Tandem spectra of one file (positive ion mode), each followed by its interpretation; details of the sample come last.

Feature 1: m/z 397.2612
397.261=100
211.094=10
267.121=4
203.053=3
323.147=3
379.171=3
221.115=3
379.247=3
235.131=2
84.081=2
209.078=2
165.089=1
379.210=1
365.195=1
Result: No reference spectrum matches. No formula scored well. Fragments with one fitting formula: 84.081 C5H10N+. Commonly read as 84.081 (lysine or pipecolate immonium), though other structures fit. tR 322 s.

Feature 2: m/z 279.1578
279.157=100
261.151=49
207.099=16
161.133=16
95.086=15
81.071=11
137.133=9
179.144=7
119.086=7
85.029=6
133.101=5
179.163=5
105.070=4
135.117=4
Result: Ion formula probably C14H24NaO4+. Another ion of the same compound would help confirm this. Confidence 0.77. tR 321 s.
Peak formulas, by exact mass: 81.071 C6H9+; 85.029 C4H5O2+; 95.086 C7H11+; 105.070 C8H9+; 119.086 C9H11+; 133.101 C10H13+; 135.117 C10H15+; 137.133 C10H17+; 161.133 C12H17+; 179.144 C12H19O+; 207.099 C10H16NaO3+; 279.157 C14H24NaO4+ (precursor)

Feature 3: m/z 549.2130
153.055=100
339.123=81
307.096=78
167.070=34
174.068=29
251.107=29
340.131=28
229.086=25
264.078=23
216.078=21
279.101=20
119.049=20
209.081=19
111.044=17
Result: Ion formula probably C31H33O9+. Confidence 0.74. tR 326 s.
Peak formulas, by exact mass: 111.044 C6H7O2+; 119.049 C8H7O+; 153.055 C8H9O3+; 167.070 C9H11O3+; 174.068 C11H10O2+•; 209.081 C11H13O4+; 216.078 C13H12O3+•; 229.086 C14H13O3+; 251.107 C17H15O2+; 264.078 C17H12O3+•; 279.101 C18H15O3+; 307.096 C19H15O4+; 339.123 C20H19O5+; 340.131 C20H20O5+•

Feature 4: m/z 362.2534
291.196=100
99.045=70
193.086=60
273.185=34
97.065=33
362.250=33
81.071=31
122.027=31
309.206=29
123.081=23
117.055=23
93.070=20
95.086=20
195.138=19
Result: Ion C18H36NO6+, likely [M+NH4]+ of C18H32O6; structure open. A better scan would help confirm this. Confidence 0.86. tR 316 s.
Structure candidates for C18H32O6 [M+NH4]+, most likely first: delta14-10-PhytoF, CCC(O)C=CC1OC(C(O)CCCCCCCC(=O)O)CC1O, p=10%; delta14-9-PhytoF, CCC(O)C=CC(O)C1CC(O)C(CCCCCCCC(=O)O)O1, p=5%; FA 18:2+4O, CCC(O)C1CC(O)C(C=CC(O)CCCCCCCC(=O)O)O1, p=5%; delta10-13-PhytoF, CCC1OC(C(O)C=CC(O)CCCCCCCC(=O)O)CC1O, p=4%; none of these, p=76%
Peak formulas, by exact mass: 81.071 C6H9+; 93.070 C7H9+; 95.086 C7H11+; 97.065 C6H9O+; 99.045 C5H7O2+; 117.055 C5H9O3+; 123.081 C8H11O+; 193.086 C11H13O3+; 195.138 C12H19O2+; 273.185 C18H25O2+; 291.196 C18H27O3+; 309.206 C18H29O4+

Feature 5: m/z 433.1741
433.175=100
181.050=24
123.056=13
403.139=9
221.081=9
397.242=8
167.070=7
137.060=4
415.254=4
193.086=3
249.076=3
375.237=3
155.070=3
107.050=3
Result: Ion formula probably C23H26N2NaO5+. Confidence 0.67. tR 320 s.
Peak formulas, by exact mass: 107.050 C7H7O+; 123.056 C6H7N2O+; 137.060 C8H9O2+; 155.070 C8H11O3+; 167.070 C9H11O3+; 181.050 C9H9O4+; 193.086 C11H13O3+; 221.081 C12H13O4+; 249.076 C13H13O5+; 403.139 C22H22NNaO5+•; 433.175 C23H26N2NaO5+ (precursor)

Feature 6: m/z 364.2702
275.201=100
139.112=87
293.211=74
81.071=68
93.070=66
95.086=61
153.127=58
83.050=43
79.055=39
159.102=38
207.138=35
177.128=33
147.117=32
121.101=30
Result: Tentatively the lipid FA 18:1;O4 (C18H34O6, [M+NH4]+). Confidence 0.68. tR 328 s.
Peak formulas, by exact mass: 79.055 C6H7+; 81.071 C6H9+; 83.050 C5H7O+; 93.070 C7H9+; 95.086 C7H11+; 121.101 C9H13+; 139.112 C9H15O+; 147.117 C11H15+; 153.127 C10H17O+; 159.102 C8H15O3+; 177.128 C12H17O+; 275.201 C18H27O2+; 293.211 C18H29O3+

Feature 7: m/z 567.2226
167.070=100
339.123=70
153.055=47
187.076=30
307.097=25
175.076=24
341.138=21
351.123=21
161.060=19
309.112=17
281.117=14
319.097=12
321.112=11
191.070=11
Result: Ion formula probably C31H35O10+. Confidence 0.77. tR 326 s.
Peak formulas, by exact mass: 153.055 C8H9O3+; 161.060 C10H9O2+; 167.070 C9H11O3+; 175.076 C11H11O2+; 187.076 C12H11O2+; 191.070 C11H11O3+; 281.117 C18H17O3+; 307.097 C19H15O4+; 309.112 C19H17O4+; 319.097 C20H15O4+; 321.112 C20H17O4+; 339.123 C20H19O5+; 341.138 C20H21O5+; 351.123 C21H19O5+

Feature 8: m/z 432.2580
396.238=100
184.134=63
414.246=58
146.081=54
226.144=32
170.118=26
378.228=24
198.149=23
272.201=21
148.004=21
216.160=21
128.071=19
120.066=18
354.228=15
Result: Ion formula probably C19H39NNaO8+. Another ion of the same compound would help confirm this. Confidence 0.71. tR 322 s.
Peak formulas, by exact mass: 120.066 C4H10NO3+; 128.071 C6H10NO2+; 146.081 C6H12NO3+; 170.118 C9H16NO2+; 184.134 C10H18NO2+; 198.149 C11H20NO2+; 216.160 C11H22NO3+; 226.144 C12H20NO3+; 272.201 C18H26NO+; 414.246 C19H37NNaO7+

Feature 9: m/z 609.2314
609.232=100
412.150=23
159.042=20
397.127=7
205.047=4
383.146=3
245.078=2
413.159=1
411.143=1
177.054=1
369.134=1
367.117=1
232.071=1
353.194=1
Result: Tentatively COc1cc(CC2COC(c3cc(OC)c(OC(CO)C(O)c4ccc(O)c(OC)c4)c(OC)c3)C2CO)ccc1O or a related isomer (C31H38O11, [M+Na]+). Confidence 0.51. tR 328 s.
Structure candidates for C31H38O11 [M+Na]+, most likely first: COc1cc(CC2COC(c3cc(OC)c(OC(CO)C(O)c4ccc(O)c(OC)c4)c(OC)c3)C2CO)ccc1O, p=25%; COc1cc(C(O)C(CO)Oc2c(OC)cc(C3Oc4c(OC)cc(CCCO)cc4C3CO)cc2OC)ccc1O, p=24%; none of these, p=51%
Peak formulas, by exact mass: 159.042 C8H8NaO2+; 177.054 C10H9O3+; 205.047 C9H10NaO4+; 245.078 C12H14NaO4+; 353.194 C17H30NaO6+; 369.134 C21H21O6+; 383.146 C20H24NaO6+; 397.127 C20H22NaO7+; 412.150 C21H25NaO7+•; 609.232 C31H38NaO11+ (precursor)

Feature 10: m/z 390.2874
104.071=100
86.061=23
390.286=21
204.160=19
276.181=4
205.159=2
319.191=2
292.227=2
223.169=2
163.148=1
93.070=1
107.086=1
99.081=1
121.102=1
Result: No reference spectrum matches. No formula scored well. Fragments with one fitting formula: 104.071 C4H10NO2+, 86.061 C4H8NO+. tR 329 s.

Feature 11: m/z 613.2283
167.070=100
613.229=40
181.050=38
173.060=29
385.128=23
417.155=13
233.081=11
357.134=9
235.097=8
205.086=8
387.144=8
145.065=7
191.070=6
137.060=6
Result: Ion formula probably C32H37O12+. Class: Furanoid lignans. Confidence 0.82. tR 324 s.
Peak formulas, by exact mass: 137.060 C8H9O2+; 145.065 C10H9O+; 167.070 C9H11O3+; 173.060 C11H9O2+; 181.050 C9H9O4+; 191.070 C11H11O3+; 205.086 C12H13O3+; 233.081 C13H13O4+; 235.097 C13H15O4+; 357.134 C20H21O6+; 385.128 C21H21O7+; 387.144 C21H23O7+; 417.155 C22H25O8+; 613.229 C32H37O12+ (precursor)

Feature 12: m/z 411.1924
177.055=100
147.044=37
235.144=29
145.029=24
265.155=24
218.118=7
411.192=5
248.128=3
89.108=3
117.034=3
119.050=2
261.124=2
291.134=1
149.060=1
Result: [M+H]+ of C23H26N2O5, probably COc1cc(C=CC(=O)NCCCCNC(=O)C=Cc2ccc(O)cc2)ccc1O. Confidence 0.73. tR 319 s.
Structure candidates for C23H26N2O5 [M+H]+, most likely first: COc1cc(C=CC(=O)NCCCCNC(=O)C=Cc2ccc(O)cc2)ccc1O, p=73%; Coumaroyl feruloylputrescine, COc1cc(C=CC(=O)N(CCCCN)C(=O)C=Cc2ccc(O)cc2)ccc1O, p=4%; none of these, p=23%
Peak formulas, by exact mass: 145.029 C9H5O2+; 147.044 C9H7O2+ coumaroyl acylium; 177.055 C10H9O3+ feruloyl acylium; 218.118 C13H16NO2+; 235.144 C13H19N2O2+; 265.155 C14H21N2O3+; 411.192 C23H27N2O5+ (precursor)

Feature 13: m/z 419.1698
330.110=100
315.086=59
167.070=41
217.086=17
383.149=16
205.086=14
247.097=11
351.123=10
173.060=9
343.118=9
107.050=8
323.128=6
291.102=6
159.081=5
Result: [M+H]+ of C22H26O8; best candidate, uncertain: syringaresinol, COc1cc(C2OCC3C(c4cc(OC)c(O)c(OC)c4)OCC23)cc(OC)c1O. Confidence 0.67. tR 327 s.
Structure candidates for C22H26O8 [M+H]+, most likely first: syringaresinol, COc1cc(C2OCC3C(c4cc(OC)c(O)c(OC)c4)OCC23)cc(OC)c1O, p=67%; none of these, p=33%
Peak formulas, by exact mass: 107.050 C7H7O+; 159.081 C11H11O+; 167.070 C9H11O3+; 173.060 C11H9O2+; 205.086 C12H13O3+; 217.086 C13H13O3+; 247.097 C14H15O4+; 291.102 C19H15O3+; 315.086 C17H15O6+; 323.128 C20H19O4+; 330.110 C18H18O6+•; 343.118 C19H19O6+; 351.123 C21H19O5+; 383.149 C22H23O6+

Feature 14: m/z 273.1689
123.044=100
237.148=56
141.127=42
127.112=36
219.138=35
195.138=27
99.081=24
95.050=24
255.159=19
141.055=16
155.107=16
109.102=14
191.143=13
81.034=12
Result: Ion C14H25O5+, likely [M+H]+ of C14H24O5; structure open. Confidence 0.76. tR 319 s.
Peak formulas, by exact mass: 81.034 C5H5O+; 95.050 C6H7O+; 99.081 C6H11O+; 109.102 C8H13+; 123.044 C7H7O2+; 127.112 C8H15O+; 141.055 C7H9O3+; 141.127 C9H17O+; 155.107 C9H15O2+; 191.143 C13H19O+; 195.138 C12H19O2+; 219.138 C14H19O2+; 237.148 C14H21O3+; 255.159 C14H23O4+

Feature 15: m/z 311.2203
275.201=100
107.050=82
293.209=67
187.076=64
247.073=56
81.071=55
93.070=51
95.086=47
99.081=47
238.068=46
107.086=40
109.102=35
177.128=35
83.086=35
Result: The ion is C18H31O4+. A better scan would help confirm this. Confidence 0.98. tR 326 s.
Peak formulas, by exact mass: 81.071 C6H9+; 83.086 C6H11+; 93.070 C7H9+; 95.086 C7H11+; 99.081 C6H11O+; 107.050 C7H7O+; 107.086 C8H11+; 109.102 C8H13+; 177.128 C12H17O+; 275.201 C18H27O2+

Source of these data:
Species: Mus musculus
Instrument: Q Exactive
Preparation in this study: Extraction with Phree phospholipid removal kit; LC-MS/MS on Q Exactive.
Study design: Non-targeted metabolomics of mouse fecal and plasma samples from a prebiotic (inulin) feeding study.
Run details: extract: Phree phospholipid removal kit; treatment: inulin prebiotic
Data set: Plasma and Fecal Samples
MassIVE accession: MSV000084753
